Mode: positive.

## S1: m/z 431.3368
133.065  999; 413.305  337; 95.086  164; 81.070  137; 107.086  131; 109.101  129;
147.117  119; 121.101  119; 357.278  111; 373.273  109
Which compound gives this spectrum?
By mass alone: 147.117 C11H15+, 121.101 C9H13+, 109.101 C8H13+, 107.086 C8H11+, 95.086 C7H11+, 81.070 C6H9+. Formula candidates: C25H43N4O2+ 0.43. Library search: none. Elutes at 315 s.

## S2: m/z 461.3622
165.091  999 "C10H13O2+"; 444.360  159 "C29H48O3+•"; 81.070  137 "C6H9+"; 149.096  63 "C10H13O+"; 95.086  59 "C7H11+"; 109.101  57 "C8H13+";
205.123  52 "C13H17O2+"; 163.112  46 "C11H15O+"; 447.349  46; 90.976  40
Which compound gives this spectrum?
C29H49O4+; most likely C29H48O4 as [M+H]+. No structure assigned. Likely class: Prenol lipids. Elutes at 465 s.
Chance of each structure for C29H48O4 [M+H]+: 13'-carboxy-alpha-tocopherol, Cc1c(C)c2c(c(C)c1O)CCC(C)(CCCC(C)CCCC(C)CCCC(C)C(=O)O)O2: 0.30; something else: 0.70

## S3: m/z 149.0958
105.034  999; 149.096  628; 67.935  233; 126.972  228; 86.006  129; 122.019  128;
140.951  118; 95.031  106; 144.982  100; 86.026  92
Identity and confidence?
The ion is C10H13O+. Possibly formed in the source. Elutes at 377 s.

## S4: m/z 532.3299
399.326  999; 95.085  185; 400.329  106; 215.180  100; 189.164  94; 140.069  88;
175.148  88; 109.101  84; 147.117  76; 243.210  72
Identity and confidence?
By mass alone: 147.117 C11H15+, 109.101 C8H13+, 95.085 C7H11+. No formula scored well. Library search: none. Elutes at 342 s.

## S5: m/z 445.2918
445.293  999 "C25H42NaO5+ (precursor)"; 149.096  742 "C10H13O+"; 189.127  494 "C13H17O+"; 119.085  177 "C9H11+"; 135.080  86 "C9H11O+"; 95.085  83 "C7H11+";
175.111  81 "C12H15O+"; 203.143  79 "C14H19O+"; 81.070  77 "C6H9+"; 107.085  76 "C8H11+"
What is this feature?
Ion formula probably C25H42NaO5+. This ion alone may not settle the call. Elutes at 334 s.

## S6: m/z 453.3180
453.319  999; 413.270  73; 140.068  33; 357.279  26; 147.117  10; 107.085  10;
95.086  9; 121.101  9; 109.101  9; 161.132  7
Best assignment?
Ion formula probably C24H46NaO6+. This ion alone may not settle the call. Elutes at 315 s.

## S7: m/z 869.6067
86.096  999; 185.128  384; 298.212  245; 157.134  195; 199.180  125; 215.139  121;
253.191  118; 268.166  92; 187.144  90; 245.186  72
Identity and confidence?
By mass alone: 157.134 C8H17N2O+, 86.096 C5H12N+. No formula scored well. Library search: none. Elutes at 305 s.

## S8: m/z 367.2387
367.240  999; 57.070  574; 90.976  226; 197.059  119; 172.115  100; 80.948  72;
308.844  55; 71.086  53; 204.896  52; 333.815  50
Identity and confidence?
By mass alone: 71.086 C5H11+, 57.070 C4H9+. No formula scored well. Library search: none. Elutes at 454 s.

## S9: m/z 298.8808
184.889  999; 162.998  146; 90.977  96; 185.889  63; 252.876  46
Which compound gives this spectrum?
Reads as inorganic or metal-containing ion. Elutes at 536 s.

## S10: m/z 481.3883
149.096  999 "C10H13O+"; 189.127  650 "C13H17O+"; 427.360  195; 175.112  173 "C12H15O+"; 203.053  172; 203.143  155 "C14H19O+";
81.070  117 "C6H9+"; 109.101  112 "C8H13+"; 95.086  106 "C7H11+"; 409.346  58 "C29H45O+"
Best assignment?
Ion formula probably C29H53O5+. Elutes at 314 s.

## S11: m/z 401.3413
121.065  999 "C8H9O+"; 401.342  213 "C27H45O2+ (precursor)"; 175.112  196 "C12H15O+"; 161.096  179 "C11H13O+"; 109.101  175 "C8H13+"; 95.085  170 "C7H11+";
81.070  146 "C6H9+"; 69.070  125 "C5H9+"; 283.262  73 "C18H35O2+"; 123.117  66 "C9H15+"
Which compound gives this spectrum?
Ion formula probably C27H45O2+. Elutes at 379 s.
Chance of each structure for C27H44O2 [M+H]+: astrogorgiadiol B, Cc1ccc(O)cc1CCC1C(O)CCC2(C)C(C(C)CCCC(C)C)CCC12: 0.14; something else: 0.86

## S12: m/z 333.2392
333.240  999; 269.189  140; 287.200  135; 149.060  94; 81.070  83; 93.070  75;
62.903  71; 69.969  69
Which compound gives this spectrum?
The ion is C19H34NaO3+. This ion alone may not settle the call. Elutes at 329 s.

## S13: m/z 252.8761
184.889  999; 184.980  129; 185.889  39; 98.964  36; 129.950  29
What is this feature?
Reads as inorganic or metal-containing ion. Elutes at 568 s.

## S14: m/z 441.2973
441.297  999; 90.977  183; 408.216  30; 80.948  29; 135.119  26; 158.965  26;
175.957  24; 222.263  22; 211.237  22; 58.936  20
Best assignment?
Ion formula probably C26H42NaO4+. This ion alone may not settle the call. Elutes at 385 s.

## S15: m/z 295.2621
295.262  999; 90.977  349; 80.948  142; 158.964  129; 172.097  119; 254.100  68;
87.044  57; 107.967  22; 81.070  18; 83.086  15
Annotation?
By mass alone: 87.044 C4H7O2+, 81.070 C6H9+. No formula scored well. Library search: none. Elutes at 423 s.

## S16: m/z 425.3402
149.096  999 "C10H13O+"; 90.977  607; 189.128  498 "C13H17O+"; 220.934  438; 175.111  107 "C12H15O+"; 123.117  106 "C9H15+";
119.086  105 "C9H11+"; 81.070  103 "C6H9+"; 287.200  102 "C19H27O2+"; 425.340  101 "C29H45O2+ (precursor)"
What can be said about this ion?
C29H45O2+; most likely C29H44O2 as [M+H]+. No structure assigned. Elutes at 353 s.
Chance of each structure for C29H44O2 [M+H]+: alpha-Tocotrienol, CC(C)=CCCC(C)=CCCC(C)=CCCC1(C)CCc2c(C)c(O)c(C)c(C)c2O1: 0.41; something else: 0.59

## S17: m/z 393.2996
95.086  999 "C7H11+"; 81.070  908 "C6H9+"; 357.279  807 "C24H37O2+"; 109.101  654 "C8H13+"; 67.055  598 "C5H7+"; 161.132  383 "C12H17+";
135.117  355 "C10H15+"; 121.101  332 "C9H13+"; 293.247  299 "C19H33O2+"; 123.117  289 "C9H15+"
What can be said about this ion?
Tentatively Hyodeoxycholic acid, CC(CCC(=O)O)C1CCC2C3CC(O)C4CC(O)CCC4(C)C3CCC12C or a related isomer (C24H40O4, [M+H]+). Likely class: Steroids and steroid derivatives. Elutes at 332 s.

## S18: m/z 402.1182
142.050  999 "C6H8NO3+"; 402.119  821 "C20H20NO8+ (precursor)"; 360.109  444; 387.094  424 "C19H17NO8+•"; 384.107  331 "C20H18NO7+"; 233.080  204 "C13H13O4+";
261.076  181 "C14H13O5+"; 96.044  115 "C5H6NO+"; 374.123  108 "C19H20NO7+"; 100.039  103 "C4H6NO2+"
Which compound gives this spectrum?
Likely CC(=O)c1c(O)c(C)c(O)c2c1OC1=CC(=O)C(=C(C)NCC(=O)O)C(=O)C12C (C20H19NO8, [M+H]+). Likely class: Carboxylic acids and derivatives. Elutes at 330 s.
Chance of each structure for C20H19NO8 [M+H]+: CC(=O)c1c(O)c(C)c(O)c2c1OC1=CC(=O)C(=C(C)NCC(=O)O)C(=O)C12C: 0.80; something else: 0.20

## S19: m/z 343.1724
343.173  999 "C21H27O2S+ (precursor)"; 177.073  630 "C11H13S+"; 297.166  577 "C20H25S+"; 249.164  511 "C19H21+"; 129.070  207 "C10H9+"; 107.085  180 "C8H11+";
133.101  169 "C10H13+"; 250.170  152; 109.101  138 "C8H13+"; 125.096  127 "C8H13O+"
Best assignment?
Ion formula probably C21H27O2S+. Elutes at 292 s.

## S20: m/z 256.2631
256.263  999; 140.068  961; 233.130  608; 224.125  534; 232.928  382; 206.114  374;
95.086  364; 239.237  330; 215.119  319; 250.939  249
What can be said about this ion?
The ion is C16H34NO+. This ion alone may not settle the call. Some main peaks are unassigned, so the spectrum may be mixed. Elutes at 319 s.

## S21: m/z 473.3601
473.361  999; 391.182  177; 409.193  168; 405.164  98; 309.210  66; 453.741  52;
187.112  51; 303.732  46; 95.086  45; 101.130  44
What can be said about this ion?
Ion formula probably C30H49O4+. A better scan would help confirm this. Elutes at 366 s.

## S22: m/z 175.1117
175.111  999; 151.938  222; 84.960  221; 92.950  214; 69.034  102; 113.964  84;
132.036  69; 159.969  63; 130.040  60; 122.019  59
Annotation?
By mass alone: 69.034 C4H5O+. No formula scored well. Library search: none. Elutes at 367 s.

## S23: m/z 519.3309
353.247  999 "C24H33O2+"; 371.258  497 "C24H35O3+"; 501.357  418; 159.117  399 "C12H15+"; 253.194  383 "C19H25+"; 113.060  369 "C6H9O2+";
254.202  317 "C19H26+•"; 131.070  271 "C6H11O3+"; 67.054  263 "C5H7+"; 147.116  245 "C11H15+"
Best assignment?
Ion formula probably C30H47O7+. Likely class: Steroids and steroid derivatives. Elutes at 320 s.

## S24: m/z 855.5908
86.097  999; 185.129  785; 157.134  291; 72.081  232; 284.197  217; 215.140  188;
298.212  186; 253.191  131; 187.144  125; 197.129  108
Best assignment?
By mass alone: 157.134 C8H17N2O+, 86.097 C5H12N+, 72.081 C4H10N+. No formula scored well. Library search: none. Elutes at 294 s.

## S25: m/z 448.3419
149.096  999 "C10H13O+"; 189.128  835 "C13H17O+"; 95.086  146 "C7H11+"; 190.131  142; 150.099  125; 175.112  117 "C12H15O+";
121.101  95 "C9H13+"; 109.101  90 "C8H13+"; 203.143  90 "C14H19O+"; 137.132  77 "C10H17+"
Identity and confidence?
Ion formula probably C27H46NO4+. Elutes at 389 s.

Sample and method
Sample origin: Mus musculus
Instrument: Q Exactive
Preparation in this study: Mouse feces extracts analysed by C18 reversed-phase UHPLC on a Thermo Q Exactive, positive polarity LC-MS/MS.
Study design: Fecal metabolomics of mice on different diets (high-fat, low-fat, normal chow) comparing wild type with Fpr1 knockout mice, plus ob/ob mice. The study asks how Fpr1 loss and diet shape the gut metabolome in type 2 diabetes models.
Medium: low-fat diet
Material: feces
Genotype: wild type
Data set: SEED - Fpr1
